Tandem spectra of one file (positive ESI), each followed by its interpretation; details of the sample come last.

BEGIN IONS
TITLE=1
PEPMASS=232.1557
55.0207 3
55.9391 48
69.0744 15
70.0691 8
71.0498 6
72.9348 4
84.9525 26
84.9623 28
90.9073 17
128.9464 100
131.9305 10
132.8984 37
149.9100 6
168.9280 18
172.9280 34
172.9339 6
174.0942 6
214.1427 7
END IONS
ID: Best ion formula, uncertain: C11H22NO4+. A better scan would help confirm this. Some main peaks are unassigned, so the spectrum may be mixed. tR 2434 s.

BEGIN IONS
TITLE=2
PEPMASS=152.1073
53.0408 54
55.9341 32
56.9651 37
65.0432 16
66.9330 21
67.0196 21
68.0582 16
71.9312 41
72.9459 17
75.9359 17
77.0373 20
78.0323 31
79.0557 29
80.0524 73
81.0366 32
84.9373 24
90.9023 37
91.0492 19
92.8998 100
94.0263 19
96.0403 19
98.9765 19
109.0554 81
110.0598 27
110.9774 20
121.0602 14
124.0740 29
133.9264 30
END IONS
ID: Ion C9H14NO+, likely [M+H]+ of C9H13NO; structure open. Some main peaks are unassigned, so the spectrum may be mixed. tR 2442 s.

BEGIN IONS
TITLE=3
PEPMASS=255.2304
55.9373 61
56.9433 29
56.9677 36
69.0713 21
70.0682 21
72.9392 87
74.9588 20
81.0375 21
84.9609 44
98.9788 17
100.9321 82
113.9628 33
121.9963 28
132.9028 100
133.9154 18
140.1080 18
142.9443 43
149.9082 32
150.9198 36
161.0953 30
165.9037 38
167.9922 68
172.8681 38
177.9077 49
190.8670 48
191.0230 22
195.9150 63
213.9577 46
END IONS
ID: No annotation. tR 2445 s.

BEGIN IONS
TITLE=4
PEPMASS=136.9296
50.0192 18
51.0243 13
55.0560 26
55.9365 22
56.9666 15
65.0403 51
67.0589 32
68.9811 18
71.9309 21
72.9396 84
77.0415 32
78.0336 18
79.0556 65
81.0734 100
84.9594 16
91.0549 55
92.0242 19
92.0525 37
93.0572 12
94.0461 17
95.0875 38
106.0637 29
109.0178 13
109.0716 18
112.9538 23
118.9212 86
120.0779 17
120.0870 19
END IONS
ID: Unassigned. tR 2446 s.

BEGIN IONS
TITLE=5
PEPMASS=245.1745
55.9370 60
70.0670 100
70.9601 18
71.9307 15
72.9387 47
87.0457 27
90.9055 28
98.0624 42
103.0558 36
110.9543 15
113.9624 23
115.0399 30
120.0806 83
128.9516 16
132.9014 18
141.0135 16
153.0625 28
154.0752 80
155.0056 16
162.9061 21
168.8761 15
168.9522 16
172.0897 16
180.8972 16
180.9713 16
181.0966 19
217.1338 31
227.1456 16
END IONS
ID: Fragments with one fitting formula: 120.0806 C8H10N+. Often a marker: 120.0806 (phenylalanine immonium); isomers are possible. tR 2448 s.

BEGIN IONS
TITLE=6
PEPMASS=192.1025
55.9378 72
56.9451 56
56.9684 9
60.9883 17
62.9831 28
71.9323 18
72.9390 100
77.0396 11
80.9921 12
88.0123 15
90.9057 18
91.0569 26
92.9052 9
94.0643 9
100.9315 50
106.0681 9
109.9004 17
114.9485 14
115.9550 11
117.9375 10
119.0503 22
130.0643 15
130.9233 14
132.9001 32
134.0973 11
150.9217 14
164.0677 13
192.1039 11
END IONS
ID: Fragments with one fitting formula: 134.0973 C9H12N+, 77.0396 C6H5+. tR 2456 s.

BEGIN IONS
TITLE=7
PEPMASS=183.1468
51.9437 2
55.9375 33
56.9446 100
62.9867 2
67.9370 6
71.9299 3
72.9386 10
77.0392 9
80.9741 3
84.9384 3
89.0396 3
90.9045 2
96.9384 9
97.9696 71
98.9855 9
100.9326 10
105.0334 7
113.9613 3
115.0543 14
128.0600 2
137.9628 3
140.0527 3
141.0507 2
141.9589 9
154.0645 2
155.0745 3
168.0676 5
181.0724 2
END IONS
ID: Unassigned. tR 2457 s.

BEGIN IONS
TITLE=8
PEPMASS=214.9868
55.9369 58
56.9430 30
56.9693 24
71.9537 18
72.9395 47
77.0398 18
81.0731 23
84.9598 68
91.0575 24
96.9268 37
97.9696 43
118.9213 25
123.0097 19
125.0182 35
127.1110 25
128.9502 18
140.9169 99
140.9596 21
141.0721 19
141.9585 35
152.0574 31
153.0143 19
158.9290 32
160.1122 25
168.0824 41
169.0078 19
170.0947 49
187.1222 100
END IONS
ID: No confident match or formula. tR 2468 s.

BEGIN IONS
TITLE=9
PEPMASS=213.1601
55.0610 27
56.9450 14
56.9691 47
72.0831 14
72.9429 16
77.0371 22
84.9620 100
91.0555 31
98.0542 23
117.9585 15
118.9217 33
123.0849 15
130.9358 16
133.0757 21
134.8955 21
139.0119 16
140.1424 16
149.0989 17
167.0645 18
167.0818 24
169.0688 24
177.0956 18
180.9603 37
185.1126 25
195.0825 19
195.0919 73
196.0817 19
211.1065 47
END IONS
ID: Fragments with one fitting formula: 140.1424 C9H18N+. tR 2469 s.

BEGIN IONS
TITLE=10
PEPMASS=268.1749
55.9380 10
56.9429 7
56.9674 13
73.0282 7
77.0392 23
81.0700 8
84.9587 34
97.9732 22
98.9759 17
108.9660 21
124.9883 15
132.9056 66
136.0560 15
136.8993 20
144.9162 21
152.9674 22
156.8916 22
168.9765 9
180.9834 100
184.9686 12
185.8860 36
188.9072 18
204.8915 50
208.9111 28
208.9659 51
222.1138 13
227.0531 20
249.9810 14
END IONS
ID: Fragments with one fitting formula: 81.0700 C6H9+, 77.0392 C6H5+. tR 2470 s.

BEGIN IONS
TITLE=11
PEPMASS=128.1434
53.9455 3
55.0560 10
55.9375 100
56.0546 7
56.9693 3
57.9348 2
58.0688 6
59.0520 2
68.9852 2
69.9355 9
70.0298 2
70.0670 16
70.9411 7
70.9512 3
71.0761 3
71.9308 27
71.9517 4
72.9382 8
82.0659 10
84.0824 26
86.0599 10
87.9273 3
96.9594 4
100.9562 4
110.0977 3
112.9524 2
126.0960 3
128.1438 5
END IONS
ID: Unassigned. tR 2472 s.

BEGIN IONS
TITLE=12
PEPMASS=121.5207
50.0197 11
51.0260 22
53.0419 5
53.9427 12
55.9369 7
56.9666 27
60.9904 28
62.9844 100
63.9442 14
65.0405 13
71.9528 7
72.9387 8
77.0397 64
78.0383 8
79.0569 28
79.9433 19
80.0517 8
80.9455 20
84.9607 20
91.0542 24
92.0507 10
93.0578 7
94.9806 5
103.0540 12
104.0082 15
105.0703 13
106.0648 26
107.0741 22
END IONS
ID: Not annotated. tR 2473 s.

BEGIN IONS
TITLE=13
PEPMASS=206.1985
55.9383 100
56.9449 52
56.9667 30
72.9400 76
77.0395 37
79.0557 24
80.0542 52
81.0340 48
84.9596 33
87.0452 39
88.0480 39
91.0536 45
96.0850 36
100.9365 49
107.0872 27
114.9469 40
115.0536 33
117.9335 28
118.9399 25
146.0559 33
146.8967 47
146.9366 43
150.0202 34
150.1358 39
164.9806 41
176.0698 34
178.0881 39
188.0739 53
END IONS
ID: Neutral losses: C4H8 to 150.1358. tR 2476 s.

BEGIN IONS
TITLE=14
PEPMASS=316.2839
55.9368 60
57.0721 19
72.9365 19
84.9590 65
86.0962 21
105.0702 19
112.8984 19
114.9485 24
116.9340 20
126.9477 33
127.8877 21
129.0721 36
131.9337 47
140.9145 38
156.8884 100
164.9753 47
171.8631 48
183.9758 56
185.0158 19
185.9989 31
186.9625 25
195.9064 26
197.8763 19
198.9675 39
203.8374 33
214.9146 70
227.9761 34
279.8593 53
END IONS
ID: Best ion formula, uncertain: C18H38NO3+. Some main peaks are unassigned, so the spectrum may be mixed. tR 2477 s.

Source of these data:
Source given for the study: vinegar
Mass spectrometer: Agilent 5977B,  TripleTOF5600
Material: commercial vinegar
Data set: Comprehensive Metabolomic Comparison of Five Cereal Vinegars Using Non-Targeted and Chemical Isotope Labeling LC-MS Analysis
MassIVE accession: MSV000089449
